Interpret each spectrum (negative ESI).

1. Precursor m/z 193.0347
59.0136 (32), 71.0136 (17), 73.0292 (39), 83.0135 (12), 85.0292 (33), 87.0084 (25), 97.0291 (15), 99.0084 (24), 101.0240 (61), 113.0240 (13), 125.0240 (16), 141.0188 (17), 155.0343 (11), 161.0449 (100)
Composition C6H9O7-; not identified further. The spectrum may be mixed. RT = 0.4 min Collision energy 30.
Fragment ions: 113.0240 = C5H5O3- loss of CH4O4; 101.0240 = C4H5O3- loss of C2H4O4; 99.0084 = C4H3O3- loss of C2H6O4; 97.0291 = C5H5O2- loss of CH4O5; 87.0084 = C3H3O3- loss of C3H6O4; 85.0292 = C4H5O2- loss of C2H4O5; 83.0135 = C4H3O2- loss of C2H6O5; 73.0292 = C3H5O2- loss of C3H4O5; 71.0136 = C3H3O2- loss of C3H6O5; 59.0136 = C2H3O2- loss of C4H6O5

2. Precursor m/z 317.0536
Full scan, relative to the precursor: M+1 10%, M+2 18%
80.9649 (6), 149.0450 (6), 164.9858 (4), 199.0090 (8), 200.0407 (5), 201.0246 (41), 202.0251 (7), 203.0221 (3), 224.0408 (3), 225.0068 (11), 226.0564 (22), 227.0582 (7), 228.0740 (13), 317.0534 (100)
Ion C9H17O10S-, likely [M-H]- of C9H18O10S; structure open. RT = 0.4 min Collision energy 30.
Structure candidates for C9H18O10S [M-H]-, most likely first: O=S(=O)(O)CC1OC(OCC(O)CO)C(O)C(O)C1O 22%; O=S(=O)(O)CC1OC(OC(CO)CO)C(O)C(O)C1O 12%; other 66%
Fragment ions: 317.0534 = C9H17O10S- (precursor); 225.0068 = C6H9O7S- loss of C3H8O3; 203.0221 = C4H11O7S- loss of C5H6O3; 201.0246 = C4H9O9- loss of C5H8OS; 199.0090 = C4H7O9- loss of C5H10OS; 164.9858 = C4H5O5S- loss of C5H12O5; 149.0450 = C5H9O5- loss of C4H8O5S; 80.9649 = HO3S-

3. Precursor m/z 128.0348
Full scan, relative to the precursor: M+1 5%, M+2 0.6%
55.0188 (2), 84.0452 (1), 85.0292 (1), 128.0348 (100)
Ion C5H6NO3-, likely [M-H]- of C5H7NO3; structure open. RT = 0.4 min Collision energy 30.
Structure candidates for C5H7NO3 [M-H]-, most likely first: dimethadione, CC1(C)OC(=O)N=C1O 41%; N-Acryloylglycine, C=CC(=O)NCC(=O)O 13%; 3-methyl-4-oxoazetidine-2-carboxylic acid, CC1C(=O)NC1C(=O)O 8%; other 38%
Fragment ions: 128.0348 = C5H6NO3- (precursor); 85.0292 = C4H5O2- loss of HNCO; 84.0452 = C4H6NO- loss of CO2; 55.0188 = C3H3O- loss of C2H3NO2

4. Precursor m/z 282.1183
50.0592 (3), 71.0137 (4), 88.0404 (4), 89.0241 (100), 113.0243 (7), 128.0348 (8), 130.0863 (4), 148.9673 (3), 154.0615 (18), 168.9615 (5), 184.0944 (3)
Tentative formulas, best first: C10H20NO8- (score 0.90, explains 59%). Assuming C10H20NO8-: fragment formulas: 128.0348 C5H6NO3-, 113.0243 C5H5O3-, 89.0241 C3H5O3-, 88.0404 C3H6NO2-, 71.0137 C3H3O2-. The spectrum may be mixed. RT = 0.4 min Collision energy 30.

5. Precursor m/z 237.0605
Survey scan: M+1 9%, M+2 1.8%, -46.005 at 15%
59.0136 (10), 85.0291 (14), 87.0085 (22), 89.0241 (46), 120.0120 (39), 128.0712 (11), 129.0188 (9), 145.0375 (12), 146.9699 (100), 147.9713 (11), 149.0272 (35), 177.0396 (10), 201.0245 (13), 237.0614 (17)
Composition C8H13O8-; not identified further. Another ion of the same compound would help confirm this. Some main peaks are unassigned, so the spectrum may be mixed. RT = 0.4 min Collision energy 30.

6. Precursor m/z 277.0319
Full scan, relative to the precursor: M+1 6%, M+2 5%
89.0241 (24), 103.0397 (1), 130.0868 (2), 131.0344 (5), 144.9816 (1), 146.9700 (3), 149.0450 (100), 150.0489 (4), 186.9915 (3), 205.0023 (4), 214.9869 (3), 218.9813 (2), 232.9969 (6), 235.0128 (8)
Tentative formulas, best first: C6H14O10P- (score 0.93, explains 51%). If right, neutral C6H15O10P, [M-H]-. Assuming C6H14O10P-: main product ions: 149.0450 C5H9O5-, 131.0344 C5H7O4-, 89.0241 C3H5O3-. RT = 0.4 min Collision energy 30.

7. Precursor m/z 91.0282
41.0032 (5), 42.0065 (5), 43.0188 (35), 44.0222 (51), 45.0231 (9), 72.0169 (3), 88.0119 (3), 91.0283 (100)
Small ions: 43.0188 C2H3O-. RT = 0.4 min Collision energy 30.

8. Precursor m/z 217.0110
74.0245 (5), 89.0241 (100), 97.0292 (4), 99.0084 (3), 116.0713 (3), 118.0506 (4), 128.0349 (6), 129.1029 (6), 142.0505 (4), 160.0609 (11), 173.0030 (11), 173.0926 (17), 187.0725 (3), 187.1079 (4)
Small ions: 128.0349 C5H6NO3-, 89.0241 C3H5O3-, 74.0245 C2H4NO2-. Commonly read as 89.0241 (lactate), though other structures fit. Tentative formulas, best first: C4H10O8P- (score 0.32, explains 24%). The spectrum may be mixed. RT = 0.4 min Collision energy 30.

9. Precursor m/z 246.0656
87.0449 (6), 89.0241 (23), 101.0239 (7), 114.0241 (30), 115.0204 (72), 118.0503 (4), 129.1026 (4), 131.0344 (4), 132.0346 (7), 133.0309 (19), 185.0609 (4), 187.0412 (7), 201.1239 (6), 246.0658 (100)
Losses from the precursor: C5H8O4 to 114.0241. Small ions: 129.1026 C6H13N2O-, 118.0503 C4H8NO3-, 101.0239 C4H5O3-, 89.0241 C3H5O3-, 87.0449 C4H7O2-. Commonly read as 89.0241 (lactate), though other structures fit. RT = 0.4 min Collision energy 30.

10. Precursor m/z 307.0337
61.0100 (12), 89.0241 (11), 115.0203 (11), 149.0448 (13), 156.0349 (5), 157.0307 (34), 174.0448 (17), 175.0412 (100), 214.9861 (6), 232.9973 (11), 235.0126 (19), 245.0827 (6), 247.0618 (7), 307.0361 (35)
Small ions: 149.0448 C5H9O5-, 89.0241 C3H5O3-. The spectrum may be mixed. RT = 0.4 min Collision energy 30.

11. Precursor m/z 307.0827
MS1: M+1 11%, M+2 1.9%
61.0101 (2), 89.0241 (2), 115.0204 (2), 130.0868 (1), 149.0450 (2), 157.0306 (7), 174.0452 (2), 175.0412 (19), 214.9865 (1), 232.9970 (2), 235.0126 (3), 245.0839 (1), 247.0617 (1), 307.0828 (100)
Losses from the precursor: C5H8O4 to 175.0412. Small ions: 149.0450 C5H9O5-, 130.0868 C6H12NO2-, 89.0241 C3H5O3-. RT = 0.4 min Collision energy 30.

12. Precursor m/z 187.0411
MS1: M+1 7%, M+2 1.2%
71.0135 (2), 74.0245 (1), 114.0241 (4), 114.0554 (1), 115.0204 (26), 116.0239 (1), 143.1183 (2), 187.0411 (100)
No annotation. RT = 0.4 min Collision energy 30.

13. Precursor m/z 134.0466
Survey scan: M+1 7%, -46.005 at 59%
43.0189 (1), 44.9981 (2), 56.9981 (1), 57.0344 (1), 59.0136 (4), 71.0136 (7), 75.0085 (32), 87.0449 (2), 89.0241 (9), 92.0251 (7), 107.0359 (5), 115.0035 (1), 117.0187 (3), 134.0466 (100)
Composition C5H4N5-; not identified further. RT = 0.4 min Collision energy 30.

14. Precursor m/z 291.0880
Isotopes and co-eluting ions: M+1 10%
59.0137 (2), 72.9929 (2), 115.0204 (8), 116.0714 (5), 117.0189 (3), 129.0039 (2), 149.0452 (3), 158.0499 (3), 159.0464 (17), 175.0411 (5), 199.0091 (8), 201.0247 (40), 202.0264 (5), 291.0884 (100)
Losses from the precursor: C5H8O4 to 159.0464. Small ions: 117.0189 C4H5O4-, 116.0714 C5H10NO2-, 72.9929 C2HO3-, 59.0137 C2H3O2-. RT = 0.4 min Collision energy 30.

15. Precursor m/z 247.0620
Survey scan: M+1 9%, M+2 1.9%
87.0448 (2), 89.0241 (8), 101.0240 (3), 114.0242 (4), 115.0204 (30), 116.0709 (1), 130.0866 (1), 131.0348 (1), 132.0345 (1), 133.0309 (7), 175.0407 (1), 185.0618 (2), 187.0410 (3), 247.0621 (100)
Losses from the precursor: C2H4O2 to 187.0410, C5H8O4 to 115.0204. Small ions: 101.0240 C4H5O3-, 89.0241 C3H5O3-. Commonly read as 89.0241 (lactate), though other structures fit. RT = 0.4 min Collision energy 30.

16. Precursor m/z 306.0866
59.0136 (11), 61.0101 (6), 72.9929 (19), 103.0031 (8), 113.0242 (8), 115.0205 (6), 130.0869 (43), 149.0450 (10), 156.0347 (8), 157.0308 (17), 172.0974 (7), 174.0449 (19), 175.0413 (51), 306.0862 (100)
Losses from the precursor: C5H8O4 to 174.0449. Small ions: 172.0974 C8H14NO3-, 149.0450 C5H9O5-, 130.0869 C6H12NO2-, 113.0242 C5H5O3-, 103.0031 C3H3O4-, 72.9929 C2HO3-, 59.0136 C2H3O2-. Commonly read as 113.0242 (hexuronic acid or hexose fragment), though other structures fit. RT = 0.4 min Collision energy 30.

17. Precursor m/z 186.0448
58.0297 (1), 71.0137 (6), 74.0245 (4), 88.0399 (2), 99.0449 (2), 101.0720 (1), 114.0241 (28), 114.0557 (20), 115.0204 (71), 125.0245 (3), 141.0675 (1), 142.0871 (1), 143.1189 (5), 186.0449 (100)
Small ions: 114.0557 C5H8NO2-. RT = 0.4 min Collision energy 30.

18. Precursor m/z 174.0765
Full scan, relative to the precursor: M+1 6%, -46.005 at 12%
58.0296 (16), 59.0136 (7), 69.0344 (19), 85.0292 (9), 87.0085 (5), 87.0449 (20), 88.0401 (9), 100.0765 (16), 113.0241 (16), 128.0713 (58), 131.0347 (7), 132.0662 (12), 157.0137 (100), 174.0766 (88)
Composition C7H12NO4-; not identified further. RT = 0.4 min Collision energy 30.
Fragment ions: 174.0766 = C7H12NO4- (precursor); 132.0662 = C5H10NO3- loss of C2H2O; 131.0347 = C5H7O4- loss of C2H5N; 128.0713 = C6H10NO2- loss of CH2O2; 113.0241 = C5H5O3- loss of C2H7NO; 100.0765 = C5H10NO- loss of C2H2O3; 88.0401 = C3H6NO2- loss of C4H6O2; 87.0449 = C4H7O2- loss of C3H5NO2; 87.0085 = C3H3O3- loss of C4H9NO; 85.0292 = C4H5O2- loss of C3H7NO2; 69.0344 = C4H5O- loss of C3H7NO3; 59.0136 = C2H3O2- loss of C5H9NO2; 58.0296 = C2H4NO- loss of C5H8O3

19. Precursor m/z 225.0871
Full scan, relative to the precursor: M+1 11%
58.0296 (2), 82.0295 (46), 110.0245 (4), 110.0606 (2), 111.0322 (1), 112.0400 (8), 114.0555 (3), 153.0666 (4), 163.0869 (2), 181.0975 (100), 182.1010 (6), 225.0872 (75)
Likely PyroGlu-Pro, O=C1CCC(C(=O)N2CCCC2C(=O)O)N1 or a close isomer (C10H14N2O4, [M-H]-). Class: Carboxylic acids and derivatives. RT = 0.5 min Collision energy 30.
Structure candidates for C10H14N2O4 [M-H]-, most likely first: PyroGlu-Pro, O=C1CCC(C(=O)N2CCCC2C(=O)O)N1 85%; CC1NC(C(=O)N2CCCC2C(=O)O)=CO1 5%; other 10%
Fragment ions: 225.0872 = C10H13N2O4- (precursor); 181.0975 = C9H13N2O2- loss of CO2; 112.0400 = C5H6NO2- loss of C5H7NO2; 82.0295 = C4H4NO- loss of C6H9NO3

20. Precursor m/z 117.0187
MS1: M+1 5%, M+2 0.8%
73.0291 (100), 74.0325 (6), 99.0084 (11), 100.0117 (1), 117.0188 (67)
[M-H]- of C4H6O4, probably Succinic acid, O=C(O)CCC(=O)O. RT = 0.5 min Collision energy 30.
Structure candidates for C4H6O4 [M-H]-, most likely first: Succinic acid, O=C(O)CCC(=O)O 73%; other 27%
Fragment ions: 117.0188 = C4H5O4- (precursor); 99.0084 = C4H3O3- loss of H2O; 73.0291 = C3H5O2- loss of CO2

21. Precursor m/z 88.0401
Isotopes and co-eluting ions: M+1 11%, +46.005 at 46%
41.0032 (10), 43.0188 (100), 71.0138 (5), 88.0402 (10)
[M-H]- of C3H7NO2, probably Lactamide, CC(O)C(N)=O. RT = 0.5 min Collision energy 30.
Structure candidates for C3H7NO2 [M-H]-, most likely first: Lactamide, CC(O)C(N)=O 76%; Alanine, CC(N)C(=O)O 4%; other 20%
Fragment ions: 88.0402 = C3H6NO2- (precursor); 71.0138 = C3H3O2- loss of NH3; 43.0188 = C2H3O- loss of CH3NO; 41.0032 = C2HO- loss of CH5NO

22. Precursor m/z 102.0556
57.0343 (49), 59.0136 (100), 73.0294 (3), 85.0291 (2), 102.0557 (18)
Tentatively gamma-Aminobutyric acid, NCCCC(=O)O (C4H9NO2, [M-H]-). RT = 0.5 min Collision energy 30.
Structure candidates for C4H9NO2 [M-H]-, most likely first: gamma-Aminobutyric acid, NCCCC(=O)O 57%; other 43%
Fragment ions: 102.0557 = C4H8NO2- (precursor); 59.0136 = C2H3O2- loss of C2H5N; 57.0343 = C3H5O- loss of CH3NO

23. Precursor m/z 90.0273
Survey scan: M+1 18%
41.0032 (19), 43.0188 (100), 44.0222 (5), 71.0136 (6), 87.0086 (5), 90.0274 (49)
Composition C3H5O3-; not identified further. What was isolated is the M+1 isotope of that ion. RT = 0.5 min Collision energy 30.

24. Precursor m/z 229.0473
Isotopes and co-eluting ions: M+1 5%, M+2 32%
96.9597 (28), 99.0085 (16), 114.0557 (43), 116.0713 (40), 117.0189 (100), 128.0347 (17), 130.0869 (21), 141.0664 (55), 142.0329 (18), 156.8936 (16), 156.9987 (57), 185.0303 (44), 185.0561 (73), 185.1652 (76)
Best ion formula, uncertain: C7H14ClO6-. Another ion of the same compound would help confirm this. RT = 0.5 min Collision energy 30.

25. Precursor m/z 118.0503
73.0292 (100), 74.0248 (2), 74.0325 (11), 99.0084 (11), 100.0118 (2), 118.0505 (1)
Ion C4H8NO3-, likely [M-H]- of C4H9NO3; structure open. The spectrum may be mixed. RT = 0.5 min Collision energy 30.
Structure candidates for C4H9NO3 [M-H]-, most likely first: 3-amino-3-hydroxy-2-methylpropanoic acid, CC(C(=O)O)C(N)O 10%; threonine, CC(O)C(N)C(=O)O 5%; other 85%
Fragment ions: 118.0505 = C4H8NO3- (precursor); 73.0292 = C3H5O2- loss of CH3NO

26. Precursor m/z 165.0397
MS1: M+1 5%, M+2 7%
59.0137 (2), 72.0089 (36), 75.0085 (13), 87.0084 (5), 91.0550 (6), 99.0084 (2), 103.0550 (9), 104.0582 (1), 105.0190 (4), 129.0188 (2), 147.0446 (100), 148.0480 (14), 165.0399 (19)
Composition C5H9O6-; not identified further. Some main peaks are unassigned, so the spectrum may be mixed. RT = 0.5 min Collision energy 30.

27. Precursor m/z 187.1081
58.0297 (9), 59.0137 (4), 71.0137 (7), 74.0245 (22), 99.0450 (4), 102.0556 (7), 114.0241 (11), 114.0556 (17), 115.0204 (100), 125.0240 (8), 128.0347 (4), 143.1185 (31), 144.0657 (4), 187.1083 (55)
Ion C8H15N2O3-, likely [M-H]- of C8H16N2O3; structure open. The spectrum may be mixed. RT = 0.5 min Collision energy 30.

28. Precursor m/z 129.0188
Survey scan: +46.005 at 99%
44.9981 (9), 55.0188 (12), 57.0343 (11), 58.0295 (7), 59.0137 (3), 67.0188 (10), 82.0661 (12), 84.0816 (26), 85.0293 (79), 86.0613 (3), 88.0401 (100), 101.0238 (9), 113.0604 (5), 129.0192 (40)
Composition C5H5O4-; not identified further. RT = 0.5 min Collision energy 30.

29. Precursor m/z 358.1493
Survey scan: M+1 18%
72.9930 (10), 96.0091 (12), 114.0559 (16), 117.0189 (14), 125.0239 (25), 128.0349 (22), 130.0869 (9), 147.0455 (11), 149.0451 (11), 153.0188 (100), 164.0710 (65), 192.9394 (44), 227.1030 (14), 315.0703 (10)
Small ions: 149.0451 C5H9O5-, 130.0869 C6H12NO2-, 128.0349 C5H6NO3-, 125.0239 C6H5O3-, 117.0189 C4H5O4-, 114.0559 C5H8NO2-, 96.0091 C4H2NO2-, 72.9930 C2HO3-. RT = 0.5 min Collision energy 30.

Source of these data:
Organism: Medicago sativa (alfalfa silage)
MS platform: Thermo Orbitrap Exploris 120
Study design: Alfalfa silage was prepared with or without a Lactiplantibacillus plantarum BX62 inoculant and analysed by untargeted metabolomics. The study asks whether inoculation changes silage flavonoid content, which is linked to higher milk fat in goats fed the silage.
Run details: method: negative mode; treatment: Lactiplantibacillus plantarum BX62 inoculation; material: alfalfa silage; sample source: BX62 Silage; chromatography: Reversed phase; Phenomenex Kinetex HILIC (50 x 2.1 mm, 2.6 μm)
Dataset: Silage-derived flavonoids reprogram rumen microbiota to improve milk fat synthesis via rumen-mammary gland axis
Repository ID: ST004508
